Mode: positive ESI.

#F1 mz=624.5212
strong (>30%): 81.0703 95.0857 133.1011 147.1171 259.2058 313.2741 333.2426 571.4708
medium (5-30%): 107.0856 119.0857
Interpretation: Tentative composition C37H70NO6+. RT 617 s.
Peak formulas, by exact mass: 81.0703: C6H9+ | 95.0857: C7H11+ | 107.0856: C8H11+ | 119.0857: C9H11+ | 133.1011: C10H13+ | 147.1171: C11H15+ | 259.2058: C18H27O+ | 313.2741: C19H37O3+ | 333.2426: C21H33O3+ | 571.4708: C37H63O4+

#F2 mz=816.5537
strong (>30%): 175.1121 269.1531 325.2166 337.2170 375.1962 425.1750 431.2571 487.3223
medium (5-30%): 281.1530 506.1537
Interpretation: Tentative composition C45H80NNaO8P+. This ion alone may not settle the call. Confidence 0.73. RT 617 s.
Peak formulas, by exact mass: 175.1121: C12H15O+ | 269.1531: C18H21O2+ | 281.1530: C19H21O2+ | 325.2166: C22H29O2+ | 337.2170: C23H29O2+ | 375.1962: C25H27O3+ | 487.3223: C29H46NO3P+•

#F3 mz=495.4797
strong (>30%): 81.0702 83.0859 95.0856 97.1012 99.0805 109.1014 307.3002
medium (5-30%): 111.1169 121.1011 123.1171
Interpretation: Small ions: 123.1171 C9H15+, 121.1011 C9H13+, 111.1169 C8H15+, 109.1014 C8H13+, 99.0805 C6H11O+, 97.1012 C7H13+, 95.0856 C7H11+, 83.0859 C6H11+, 81.0702 C6H9+. RT 622 s.

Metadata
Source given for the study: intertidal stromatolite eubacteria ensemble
MS platform: Q Exactive
Preparation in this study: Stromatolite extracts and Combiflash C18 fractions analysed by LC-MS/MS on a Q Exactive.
Setting: intertidal pool
Data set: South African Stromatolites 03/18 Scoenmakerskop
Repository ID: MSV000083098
